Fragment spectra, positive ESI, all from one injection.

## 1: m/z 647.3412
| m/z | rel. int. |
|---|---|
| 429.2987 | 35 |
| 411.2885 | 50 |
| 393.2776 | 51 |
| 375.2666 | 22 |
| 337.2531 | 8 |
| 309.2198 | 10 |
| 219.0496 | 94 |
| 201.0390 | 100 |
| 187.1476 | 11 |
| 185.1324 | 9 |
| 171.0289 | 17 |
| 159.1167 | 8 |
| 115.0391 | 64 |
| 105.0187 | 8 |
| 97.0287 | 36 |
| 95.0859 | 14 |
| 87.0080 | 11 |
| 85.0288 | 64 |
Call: Best ion formula, uncertain: C35H51O11+. Confidence 0.84. RT 317 s.
Peak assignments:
85.0288: C4H5O2+
87.0080: C3H3O3+
95.0859: C7H11+
97.0287: C5H5O2+
105.0187: C3H5O4+
115.0391: C5H7O3+
171.0289: C7H7O5+
185.1324: C14H17+
219.0496: C8H11O7+
337.2531: C24H33O+
375.2666: C27H35O+
393.2776: C27H37O2+
411.2885: C27H39O3+
429.2987: C27H41O4+

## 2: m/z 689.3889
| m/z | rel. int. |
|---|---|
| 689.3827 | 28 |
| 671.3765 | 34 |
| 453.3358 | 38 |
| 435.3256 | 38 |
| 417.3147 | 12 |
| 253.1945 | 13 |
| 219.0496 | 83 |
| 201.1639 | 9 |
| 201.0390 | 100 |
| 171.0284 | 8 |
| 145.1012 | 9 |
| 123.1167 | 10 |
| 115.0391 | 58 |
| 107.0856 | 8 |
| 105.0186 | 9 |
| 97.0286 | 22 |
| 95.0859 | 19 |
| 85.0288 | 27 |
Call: Best ion formula, uncertain: C38H57O11+. Confidence 0.51. RT 301 s.
Peak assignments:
85.0288: C4H5O2+
95.0859: C7H11+
97.0286: C5H5O2+
105.0186: C3H5O4+
107.0856: C8H11+
115.0391: C5H7O3+
123.1167: C9H15+
145.1012: C11H13+
171.0284: C7H7O5+
201.1639: C15H21+
219.0496: C8H11O7+
253.1945: C19H25+
417.3147: C30H41O+
435.3256: C30H43O2+
453.3358: C30H45O3+
671.3765: C38H55O10+
689.3827: C38H57O11+ (precursor)

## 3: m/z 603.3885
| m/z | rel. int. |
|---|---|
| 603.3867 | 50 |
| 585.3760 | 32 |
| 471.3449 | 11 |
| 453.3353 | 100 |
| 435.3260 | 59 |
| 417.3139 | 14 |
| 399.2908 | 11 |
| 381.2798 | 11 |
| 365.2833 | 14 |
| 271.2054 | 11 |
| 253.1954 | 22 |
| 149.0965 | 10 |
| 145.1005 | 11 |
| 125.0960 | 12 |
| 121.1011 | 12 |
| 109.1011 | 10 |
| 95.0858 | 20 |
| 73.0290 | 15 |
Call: C35H55O8+; most likely C35H54O8 as [M+H]+. No structure assigned. Confidence 0.77. RT 288 s.
Peak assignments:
73.0290: C3H5O2+
95.0858: C7H11+
109.1011: C8H13+
125.0960: C8H13O+
145.1005: C11H13+
149.0965: C10H13O+
253.1954: C19H25+
271.2054: C19H27O+
365.2833: C26H37O+
381.2798: C26H37O2+
399.2908: C26H39O3+
435.3260: C30H43O2+
453.3353: C30H45O3+
471.3449: C30H47O4+
603.3867: C35H55O8+ (precursor)

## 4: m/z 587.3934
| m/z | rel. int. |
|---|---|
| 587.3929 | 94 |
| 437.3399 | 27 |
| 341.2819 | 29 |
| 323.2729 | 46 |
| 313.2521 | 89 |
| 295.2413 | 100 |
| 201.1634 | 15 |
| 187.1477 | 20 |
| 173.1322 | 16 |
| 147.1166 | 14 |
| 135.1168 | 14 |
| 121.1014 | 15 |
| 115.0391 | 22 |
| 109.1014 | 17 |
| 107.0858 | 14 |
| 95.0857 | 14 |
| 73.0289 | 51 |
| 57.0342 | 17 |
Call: Best ion formula, uncertain: C35H55O7+. Confidence 0.73. RT 302 s.
Peak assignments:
57.0342: C3H5O+
73.0289: C3H5O2+
95.0857: C7H11+
107.0858: C8H11+
109.1014: C8H13+
115.0391: C5H7O3+
135.1168: C10H15+
147.1166: C11H15+
173.1322: C13H17+
201.1634: C15H21+
295.2413: C22H31+
313.2521: C22H33O+
323.2729: C24H35+
437.3399: C30H45O2+
587.3929: C35H55O7+ (precursor)

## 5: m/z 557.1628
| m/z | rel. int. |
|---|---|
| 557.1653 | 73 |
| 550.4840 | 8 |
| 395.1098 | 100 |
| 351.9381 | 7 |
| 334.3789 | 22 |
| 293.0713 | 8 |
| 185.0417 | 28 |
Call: Best ion formula, uncertain: C26H30NaO12+. Confidence 0.80. RT 287 s.
Peak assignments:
185.0417: C6H10NaO5+
293.0713: C7H17O12+
395.1098: C20H20NaO7+
557.1653: C26H30NaO12+ (precursor)
Structure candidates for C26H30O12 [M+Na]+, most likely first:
COc1cc(CC2C(=O)OCC2C(=O)c2ccc(OC3OC(CO)C(O)C(O)C3O)c(OC)c2)ccc1O: 16%
not listed: 84%

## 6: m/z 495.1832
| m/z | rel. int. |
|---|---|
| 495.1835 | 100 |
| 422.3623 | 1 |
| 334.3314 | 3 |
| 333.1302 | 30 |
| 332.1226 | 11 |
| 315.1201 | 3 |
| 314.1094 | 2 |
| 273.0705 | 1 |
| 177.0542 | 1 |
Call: Best ion formula, uncertain: C22H32NaO11+. Confidence 0.78. RT 290 s.
Peak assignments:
177.0542: C10H9O3+
315.1201: C16H20NaO5+
332.1226: C16H21NaO6+•
333.1302: C16H22NaO6+
495.1835: C22H32NaO11+ (precursor)

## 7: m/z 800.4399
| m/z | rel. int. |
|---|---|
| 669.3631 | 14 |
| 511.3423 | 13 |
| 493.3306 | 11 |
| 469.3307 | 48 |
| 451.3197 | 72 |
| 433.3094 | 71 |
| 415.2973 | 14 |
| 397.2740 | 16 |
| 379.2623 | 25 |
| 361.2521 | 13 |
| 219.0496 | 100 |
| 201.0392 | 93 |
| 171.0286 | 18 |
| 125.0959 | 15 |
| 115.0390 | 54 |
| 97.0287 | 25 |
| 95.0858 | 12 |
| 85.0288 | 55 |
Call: Small ions: 115.0390 C5H7O3+, 97.0287 C5H5O2+, 95.0858 C7H11+, 85.0288 C4H5O2+. RT 320 s.

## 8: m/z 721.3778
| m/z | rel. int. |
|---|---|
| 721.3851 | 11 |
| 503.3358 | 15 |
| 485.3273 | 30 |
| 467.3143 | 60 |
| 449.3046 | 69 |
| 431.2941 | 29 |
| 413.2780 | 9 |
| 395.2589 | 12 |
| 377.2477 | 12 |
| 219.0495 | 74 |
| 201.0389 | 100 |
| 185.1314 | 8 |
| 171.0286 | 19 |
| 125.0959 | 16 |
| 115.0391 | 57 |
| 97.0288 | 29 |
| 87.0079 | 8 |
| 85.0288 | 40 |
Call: Best ion formula, uncertain: C38H57O13+. Confidence 0.64. RT 308 s.
Peak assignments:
85.0288: C4H5O2+
87.0079: C3H3O3+
97.0288: C5H5O2+
115.0391: C5H7O3+
125.0959: C8H13O+
171.0286: C7H7O5+
219.0495: C8H11O7+
377.2477: C26H33O2+
395.2589: C26H35O3+
431.2941: C30H39O2+
449.3046: C30H41O3+
467.3143: C30H43O4+
485.3273: C30H45O5+
503.3358: C30H47O6+
721.3851: C38H57O13+ (precursor)

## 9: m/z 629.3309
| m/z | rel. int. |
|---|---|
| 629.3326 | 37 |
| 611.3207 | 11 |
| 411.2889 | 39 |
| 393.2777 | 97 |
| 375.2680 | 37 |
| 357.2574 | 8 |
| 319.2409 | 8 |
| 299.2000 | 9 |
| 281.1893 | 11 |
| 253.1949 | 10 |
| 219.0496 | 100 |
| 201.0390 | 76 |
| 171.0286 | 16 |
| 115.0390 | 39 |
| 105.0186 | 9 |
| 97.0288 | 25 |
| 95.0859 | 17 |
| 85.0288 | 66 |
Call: Best ion formula, uncertain: C33H50NaO10+. This ion alone may not settle the call. Confidence 0.73. RT 317 s.
Peak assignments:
85.0288: C4H5O2+
95.0859: C7H11+
97.0288: C5H5O2+
105.0186: C3H5O4+
115.0390: C5H7O3+
171.0286: C7H7O5+
219.0496: C8H11O7+
253.1949: C19H25+
611.3207: C33H48NaO9+
629.3326: C33H50NaO10+ (precursor)

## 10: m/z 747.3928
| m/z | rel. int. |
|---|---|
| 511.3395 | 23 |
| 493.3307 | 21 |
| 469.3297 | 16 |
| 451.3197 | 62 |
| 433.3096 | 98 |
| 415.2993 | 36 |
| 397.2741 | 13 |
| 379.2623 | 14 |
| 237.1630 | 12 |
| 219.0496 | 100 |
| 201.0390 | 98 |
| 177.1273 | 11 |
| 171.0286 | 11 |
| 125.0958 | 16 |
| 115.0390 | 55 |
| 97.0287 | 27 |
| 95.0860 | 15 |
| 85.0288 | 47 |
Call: C40H59O13+; most likely C40H58O13 as [M+H]+. No structure assigned. Likely class: Steroids and steroid derivatives. Confidence 0.90. RT 321 s.
Peak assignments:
85.0288: C4H5O2+
95.0860: C7H11+
97.0287: C5H5O2+
115.0390: C5H7O3+
125.0958: C8H13O+
171.0286: C7H7O5+
177.1273: C12H17O+
219.0496: C8H11O7+
237.1630: C18H21+
379.2623: C26H35O2+
397.2741: C26H37O3+
415.2993: C30H39O+
433.3096: C30H41O2+
451.3197: C30H43O3+
469.3297: C30H45O4+
493.3307: C32H45O4+

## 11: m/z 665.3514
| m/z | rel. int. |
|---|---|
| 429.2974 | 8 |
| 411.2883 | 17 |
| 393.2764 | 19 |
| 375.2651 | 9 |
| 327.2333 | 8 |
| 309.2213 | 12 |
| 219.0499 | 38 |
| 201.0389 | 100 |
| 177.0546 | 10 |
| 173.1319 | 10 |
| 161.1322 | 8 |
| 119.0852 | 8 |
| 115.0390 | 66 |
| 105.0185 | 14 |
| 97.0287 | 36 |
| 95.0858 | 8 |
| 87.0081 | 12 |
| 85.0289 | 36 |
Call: Best ion formula, uncertain: C35H53O12+. A better scan would help confirm this. Confidence 0.81. RT 318 s.
Peak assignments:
85.0289: C4H5O2+
87.0081: C3H3O3+
95.0858: C7H11+
97.0287: C5H5O2+
105.0185: C3H5O4+
115.0390: C5H7O3+
119.0852: C9H11+
161.1322: C12H17+
173.1319: C13H17+
177.0546: C10H9O3+
219.0499: C8H11O7+
309.2213: C22H29O+
327.2333: C22H31O2+
411.2883: C27H39O3+

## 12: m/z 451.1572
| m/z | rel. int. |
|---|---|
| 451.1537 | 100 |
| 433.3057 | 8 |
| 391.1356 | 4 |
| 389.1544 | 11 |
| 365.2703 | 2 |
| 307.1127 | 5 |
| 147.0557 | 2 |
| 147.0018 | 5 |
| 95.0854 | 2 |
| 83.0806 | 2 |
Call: Mass differences fit C2H4O2 to 391.1356. Small ions: 95.0854 C7H11+. RT 301 s.

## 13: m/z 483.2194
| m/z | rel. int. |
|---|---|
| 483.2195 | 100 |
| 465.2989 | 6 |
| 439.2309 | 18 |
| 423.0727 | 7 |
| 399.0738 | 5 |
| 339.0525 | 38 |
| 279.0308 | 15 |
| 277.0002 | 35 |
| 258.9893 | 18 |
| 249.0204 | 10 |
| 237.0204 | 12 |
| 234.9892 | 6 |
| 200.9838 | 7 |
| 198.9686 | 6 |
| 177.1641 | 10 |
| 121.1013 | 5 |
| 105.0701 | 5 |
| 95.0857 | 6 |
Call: Mass differences fit CO2 to 439.2309. Small ions: 105.0701 C8H9+, 95.0857 C7H11+. RT 299 s.

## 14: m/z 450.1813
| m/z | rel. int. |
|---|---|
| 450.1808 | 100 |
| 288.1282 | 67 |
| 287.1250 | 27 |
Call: Best ion formula, uncertain: C21H30NaO9+. The selected precursor is its M+1 isotope peak. RT 276 s.

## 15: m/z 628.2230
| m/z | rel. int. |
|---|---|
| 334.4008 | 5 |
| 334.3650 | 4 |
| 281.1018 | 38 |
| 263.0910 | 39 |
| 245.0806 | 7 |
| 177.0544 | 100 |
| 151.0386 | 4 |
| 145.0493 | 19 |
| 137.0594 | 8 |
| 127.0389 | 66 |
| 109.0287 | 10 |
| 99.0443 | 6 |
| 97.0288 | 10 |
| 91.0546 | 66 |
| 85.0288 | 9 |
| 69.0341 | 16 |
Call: Best ion formula, uncertain: C28H38NO15+. Confidence 0.79. RT 281 s.
Peak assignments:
69.0341: C4H5O+
85.0288: C4H5O2+
91.0546: C7H7+
97.0288: C5H5O2+
99.0443: C5H7O2+
109.0287: C6H5O2+
127.0389: C6H7O3+
137.0594: C8H9O2+
145.0493: C6H9O4+
151.0386: C8H7O3+
177.0544: C10H9O3+
245.0806: C14H13O4+
263.0910: C14H15O5+
281.1018: C14H17O6+

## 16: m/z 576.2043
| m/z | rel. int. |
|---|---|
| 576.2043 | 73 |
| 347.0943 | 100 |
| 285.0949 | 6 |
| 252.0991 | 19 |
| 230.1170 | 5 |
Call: Mass differences fit C12H20O10 to 252.0991. Tentative formulas, best first: C26H35NNaO12+, score 0.18. RT 320 s.

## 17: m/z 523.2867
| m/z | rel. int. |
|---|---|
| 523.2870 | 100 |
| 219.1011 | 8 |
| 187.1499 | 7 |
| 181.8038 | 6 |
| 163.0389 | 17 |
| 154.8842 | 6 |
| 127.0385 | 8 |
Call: Best ion formula, uncertain: C23H43N2O11+. This ion alone may not settle the call. Confidence 0.60. RT 306 s.
Peak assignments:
127.0385: C6H7O3+
163.0389: C9H7O3+
219.1011: C13H15O3+
523.2870: C23H43N2O11+ (precursor)

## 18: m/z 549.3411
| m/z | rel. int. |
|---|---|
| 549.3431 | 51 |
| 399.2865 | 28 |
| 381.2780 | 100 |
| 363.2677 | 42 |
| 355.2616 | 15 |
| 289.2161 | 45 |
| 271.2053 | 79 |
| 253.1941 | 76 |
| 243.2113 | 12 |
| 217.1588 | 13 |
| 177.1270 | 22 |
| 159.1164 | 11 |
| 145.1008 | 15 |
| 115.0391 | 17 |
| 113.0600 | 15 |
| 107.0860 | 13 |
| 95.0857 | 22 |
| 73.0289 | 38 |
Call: Best ion formula, uncertain: C31H49O8+. Confidence 0.78. RT 316 s.
Peak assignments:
73.0289: C3H5O2+
95.0857: C7H11+
107.0860: C8H11+
113.0600: C6H9O2+
115.0391: C5H7O3+
145.1008: C11H13+
177.1270: C12H17O+
217.1588: C15H21O+
243.2113: C18H27+
253.1941: C19H25+
271.2053: C19H27O+
289.2161: C19H29O2+
381.2780: C26H37O2+
549.3431: C31H49O8+ (precursor)

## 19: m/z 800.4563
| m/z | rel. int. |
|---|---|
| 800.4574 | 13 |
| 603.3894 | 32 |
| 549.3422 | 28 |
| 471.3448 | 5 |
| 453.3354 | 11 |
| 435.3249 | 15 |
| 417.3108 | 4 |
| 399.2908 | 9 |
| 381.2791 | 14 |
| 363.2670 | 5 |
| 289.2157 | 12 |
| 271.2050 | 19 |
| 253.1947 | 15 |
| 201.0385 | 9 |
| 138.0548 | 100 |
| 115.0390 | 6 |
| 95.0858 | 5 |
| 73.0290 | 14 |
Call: Small ions: 115.0390 C5H7O3+, 73.0290 C3H5O2+. RT 314 s.

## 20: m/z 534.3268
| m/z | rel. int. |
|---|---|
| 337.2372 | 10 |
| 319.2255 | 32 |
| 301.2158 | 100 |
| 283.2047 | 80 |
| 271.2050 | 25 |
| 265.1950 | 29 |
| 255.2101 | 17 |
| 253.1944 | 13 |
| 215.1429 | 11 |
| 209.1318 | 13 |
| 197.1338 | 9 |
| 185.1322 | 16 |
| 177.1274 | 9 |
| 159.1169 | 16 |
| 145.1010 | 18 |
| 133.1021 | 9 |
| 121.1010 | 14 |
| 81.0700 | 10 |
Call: C26H48NO10+; most likely C26H44O10 as [M+NH4]+. No structure assigned. Likely class: Prenol lipids. Confidence 0.94. RT 276 s.
Peak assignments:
81.0700: C6H9+
133.1021: C10H13+
145.1010: C11H13+
177.1274: C12H17O+
185.1322: C14H17+
209.1318: C16H17+
215.1429: C15H19O+
253.1944: C19H25+
255.2101: C19H27+
265.1950: C20H25+
271.2050: C19H27O+
283.2047: C20H27O+
337.2372: C20H33O4+

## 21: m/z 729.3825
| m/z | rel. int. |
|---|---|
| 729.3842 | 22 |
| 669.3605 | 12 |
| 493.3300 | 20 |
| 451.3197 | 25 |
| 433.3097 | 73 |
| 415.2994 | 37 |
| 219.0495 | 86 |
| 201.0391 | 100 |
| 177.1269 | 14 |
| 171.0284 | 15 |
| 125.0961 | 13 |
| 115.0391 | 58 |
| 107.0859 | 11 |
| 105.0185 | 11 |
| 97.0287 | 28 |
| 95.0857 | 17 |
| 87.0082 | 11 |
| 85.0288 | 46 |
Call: Mass differences fit C2H4O2 to 669.3605. Small ions: 115.0391 C5H7O3+, 107.0859 C8H11+, 105.0185 C3H5O4+, 97.0287 C5H5O2+, 95.0857 C7H11+, 87.0082 C3H3O3+, 85.0288 C4H5O2+. Tentative formulas, best first: C40H57O12+, score 0.35; C33H62O15P+, score 0.29. RT 321 s.

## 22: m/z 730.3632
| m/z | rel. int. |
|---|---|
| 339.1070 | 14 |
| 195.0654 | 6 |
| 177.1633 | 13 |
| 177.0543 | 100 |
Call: Tentative formulas, best first: C35H56NO15+, score 0.60. If right, neutral C35H52O15, [M+NH4]+. If C35H56NO15+: fragment formulas: 339.1070 C16H19O8+, 195.0654 C10H11O4+, 177.1633 C13H21+, 177.0543 C10H9O3+. RT 303 s.

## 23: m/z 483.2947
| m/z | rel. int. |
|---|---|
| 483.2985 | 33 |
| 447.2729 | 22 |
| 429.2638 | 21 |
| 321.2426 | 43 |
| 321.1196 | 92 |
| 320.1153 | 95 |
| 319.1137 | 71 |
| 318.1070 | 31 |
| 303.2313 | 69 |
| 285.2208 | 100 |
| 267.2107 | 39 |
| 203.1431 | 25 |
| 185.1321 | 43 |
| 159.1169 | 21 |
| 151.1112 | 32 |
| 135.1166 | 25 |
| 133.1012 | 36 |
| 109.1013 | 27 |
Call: Best ion formula, uncertain: C26H43O8+. A better scan would help confirm this. Confidence 0.87. RT 294 s.
Peak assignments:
109.1013: C8H13+
133.1012: C10H13+
135.1166: C10H15+
151.1112: C10H15O+
185.1321: C14H17+
203.1431: C14H19O+
285.2208: C20H29O+
303.2313: C20H31O2+
321.2426: C20H33O3+
429.2638: C26H37O5+
447.2729: C26H39O6+
483.2985: C26H43O8+ (precursor)

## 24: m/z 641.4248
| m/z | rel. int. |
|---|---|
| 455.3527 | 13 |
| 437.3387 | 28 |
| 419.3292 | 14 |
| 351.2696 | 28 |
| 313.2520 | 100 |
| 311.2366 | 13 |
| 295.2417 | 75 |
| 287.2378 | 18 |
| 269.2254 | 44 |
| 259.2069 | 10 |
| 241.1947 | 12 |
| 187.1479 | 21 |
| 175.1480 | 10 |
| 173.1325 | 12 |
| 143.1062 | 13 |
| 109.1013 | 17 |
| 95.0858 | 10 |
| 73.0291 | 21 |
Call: Best ion formula, uncertain: C35H61O10+. Confidence 0.56. RT 324 s.
Peak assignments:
73.0291: C3H5O2+
95.0858: C7H11+
109.1013: C8H13+
143.1062: C8H15O2+
173.1325: C13H17+
175.1480: C13H19+
241.1947: C18H25+
259.2069: C18H27O+
269.2254: C20H29+
287.2378: C20H31O+
295.2417: C22H31+
311.2366: C22H31O+
313.2520: C22H33O+
351.2696: C25H35O+

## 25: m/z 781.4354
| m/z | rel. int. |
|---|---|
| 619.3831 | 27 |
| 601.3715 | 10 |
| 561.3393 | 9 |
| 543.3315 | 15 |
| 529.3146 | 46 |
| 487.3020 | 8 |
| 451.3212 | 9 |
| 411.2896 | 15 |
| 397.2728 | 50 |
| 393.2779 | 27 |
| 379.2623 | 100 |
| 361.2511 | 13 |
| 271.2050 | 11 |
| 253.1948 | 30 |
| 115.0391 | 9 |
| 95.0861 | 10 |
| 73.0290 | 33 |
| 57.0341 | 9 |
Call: Best ion formula, uncertain: C41H65O14+. Confidence 0.82. RT 323 s.
Peak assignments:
57.0341: C3H5O+
73.0290: C3H5O2+
95.0861: C7H11+
115.0391: C5H7O3+
253.1948: C19H25+
271.2050: C19H27O+
361.2511: C26H33O+
379.2623: C26H35O2+
393.2779: C27H37O2+
397.2728: C26H37O3+
411.2896: C27H39O3+
451.3212: C30H43O3+
529.3146: C31H45O7+
543.3315: C32H47O7+
601.3715: C35H53O8+
619.3831: C35H55O9+

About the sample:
Source: Actaea racemosa
Mass spectrometer: Orbitrap Fusion
Sample: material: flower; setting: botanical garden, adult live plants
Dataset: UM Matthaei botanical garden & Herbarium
